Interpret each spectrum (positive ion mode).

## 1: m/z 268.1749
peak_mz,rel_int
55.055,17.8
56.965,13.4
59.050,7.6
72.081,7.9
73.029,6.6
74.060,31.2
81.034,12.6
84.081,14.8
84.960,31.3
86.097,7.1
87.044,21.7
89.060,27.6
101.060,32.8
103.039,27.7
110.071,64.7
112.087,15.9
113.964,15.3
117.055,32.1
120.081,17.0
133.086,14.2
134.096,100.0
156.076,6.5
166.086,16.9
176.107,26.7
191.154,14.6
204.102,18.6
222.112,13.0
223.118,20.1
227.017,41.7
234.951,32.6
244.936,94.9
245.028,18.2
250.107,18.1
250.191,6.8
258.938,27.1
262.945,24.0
Losses from the precursor: C2H7N to 223.118. Best ion formula, uncertain: C11H26NO6+. This spectrum alone may not be enough to confirm it. Elutes at 0.9 min.

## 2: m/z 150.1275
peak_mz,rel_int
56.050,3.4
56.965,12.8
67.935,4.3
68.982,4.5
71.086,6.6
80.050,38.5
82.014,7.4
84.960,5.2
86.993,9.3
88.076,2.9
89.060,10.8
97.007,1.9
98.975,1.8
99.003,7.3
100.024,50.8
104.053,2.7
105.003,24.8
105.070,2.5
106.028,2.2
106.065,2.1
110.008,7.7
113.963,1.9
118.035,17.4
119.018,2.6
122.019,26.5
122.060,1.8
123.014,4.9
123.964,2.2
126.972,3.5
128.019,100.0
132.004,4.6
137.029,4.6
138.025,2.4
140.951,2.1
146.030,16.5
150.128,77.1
Best ion formula, uncertain: C10H16N+. Some main peaks are unassigned, so the spectrum may be mixed. Elutes at 0.9 min.

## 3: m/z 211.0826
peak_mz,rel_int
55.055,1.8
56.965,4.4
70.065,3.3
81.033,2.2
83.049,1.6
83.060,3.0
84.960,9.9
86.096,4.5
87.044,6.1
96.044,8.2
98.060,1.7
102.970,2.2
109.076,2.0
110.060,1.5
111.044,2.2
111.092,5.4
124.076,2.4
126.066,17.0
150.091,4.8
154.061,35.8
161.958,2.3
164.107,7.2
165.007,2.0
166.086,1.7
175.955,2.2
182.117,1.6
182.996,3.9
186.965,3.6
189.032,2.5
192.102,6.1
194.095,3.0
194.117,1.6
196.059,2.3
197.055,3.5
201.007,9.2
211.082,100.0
Tentatively 1,3,7-trimethyluric acid, Cn1c(=O)c2c(nc(O)n2C)n(C)c1=O (C8H10N4O3, [M+H]+). Elutes at 0.9 min.
Candidates for C8H10N4O3 [M+H]+, with the chance of each: 1,3,7-trimethyluric acid, Cn1c(=O)c2c(nc(O)n2C)n(C)c1=O: 58%; 1,3,9-trimethyluric acid, Cn1c(=O)c2[nH]c(=O)n(C)c2n(C)c1=O: 20%; 1,7,9-trimethyl-3H-purine-2,6,8-trione, Cn1c(=O)[nH]c2c(c1=O)n(C)c(=O)n2C: 11%; not listed: 11%

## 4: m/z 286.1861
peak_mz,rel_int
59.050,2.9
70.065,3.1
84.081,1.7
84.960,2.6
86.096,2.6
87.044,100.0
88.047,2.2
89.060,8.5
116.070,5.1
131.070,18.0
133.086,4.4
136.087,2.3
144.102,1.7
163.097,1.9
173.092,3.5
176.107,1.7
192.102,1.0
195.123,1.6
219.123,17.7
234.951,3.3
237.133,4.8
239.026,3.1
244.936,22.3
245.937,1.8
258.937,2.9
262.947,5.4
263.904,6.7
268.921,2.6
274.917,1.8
Best ion formula, uncertain: C11H28NO7+. Elutes at 0.9 min.
Candidates for C11H24O7 [M+NH4]+, with the chance of each: COC(O)COCCOCCOCCOCCO: 47%; not listed: 53%

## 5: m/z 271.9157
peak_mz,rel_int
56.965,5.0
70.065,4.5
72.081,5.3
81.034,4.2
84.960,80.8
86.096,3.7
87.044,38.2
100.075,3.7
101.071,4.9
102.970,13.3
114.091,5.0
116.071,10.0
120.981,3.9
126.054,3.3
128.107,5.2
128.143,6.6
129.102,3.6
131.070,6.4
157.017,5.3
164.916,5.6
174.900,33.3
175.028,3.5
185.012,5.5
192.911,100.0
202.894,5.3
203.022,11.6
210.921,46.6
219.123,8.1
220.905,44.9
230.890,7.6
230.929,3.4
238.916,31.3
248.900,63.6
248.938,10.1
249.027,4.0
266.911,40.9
Reads as inorganic or metal-containing ion. Elutes at 0.9 min.

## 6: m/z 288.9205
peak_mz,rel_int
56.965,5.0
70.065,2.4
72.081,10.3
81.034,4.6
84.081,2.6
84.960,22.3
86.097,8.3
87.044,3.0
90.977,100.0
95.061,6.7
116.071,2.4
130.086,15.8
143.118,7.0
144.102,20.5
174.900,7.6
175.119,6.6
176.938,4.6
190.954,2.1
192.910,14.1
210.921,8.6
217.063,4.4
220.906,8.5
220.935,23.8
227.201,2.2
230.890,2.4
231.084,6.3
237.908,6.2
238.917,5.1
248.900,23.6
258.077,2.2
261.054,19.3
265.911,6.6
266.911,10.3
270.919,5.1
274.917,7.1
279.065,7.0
Reads as inorganic or metal-containing ion. Elutes at 0.9 min.

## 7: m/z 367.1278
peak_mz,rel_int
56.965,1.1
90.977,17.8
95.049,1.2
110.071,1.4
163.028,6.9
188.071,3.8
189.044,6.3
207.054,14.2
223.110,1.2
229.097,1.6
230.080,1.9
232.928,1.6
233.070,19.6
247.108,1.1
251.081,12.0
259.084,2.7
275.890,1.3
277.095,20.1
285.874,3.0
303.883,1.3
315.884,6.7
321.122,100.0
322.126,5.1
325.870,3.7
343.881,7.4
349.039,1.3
Losses from the precursor: CH2O2 to 321.122. Formula candidates: C12H23N4O7S+ (68% of fragment height). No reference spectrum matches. Elutes at 1.0 min.

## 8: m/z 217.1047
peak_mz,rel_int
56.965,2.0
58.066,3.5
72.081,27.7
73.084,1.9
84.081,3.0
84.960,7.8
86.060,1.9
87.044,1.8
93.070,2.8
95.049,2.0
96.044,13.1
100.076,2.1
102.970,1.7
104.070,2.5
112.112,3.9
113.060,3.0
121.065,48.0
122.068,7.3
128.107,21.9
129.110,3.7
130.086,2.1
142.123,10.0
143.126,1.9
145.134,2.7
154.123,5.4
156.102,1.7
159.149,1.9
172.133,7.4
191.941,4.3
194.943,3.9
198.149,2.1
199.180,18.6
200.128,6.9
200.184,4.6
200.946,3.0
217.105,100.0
Best ion formula, uncertain: C13H14NO2+. The selected precursor is its M+1 isotope peak. Elutes at 1.0 min.

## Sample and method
Source: Homo sapiens
MS platform: Q Exactive
Study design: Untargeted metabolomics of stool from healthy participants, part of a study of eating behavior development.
Method: C18 RP-UHPLC, Q Exactive, positive mode
Clinical group: healthy
Extract: ethanol-water (9:1)
Material: stool
Data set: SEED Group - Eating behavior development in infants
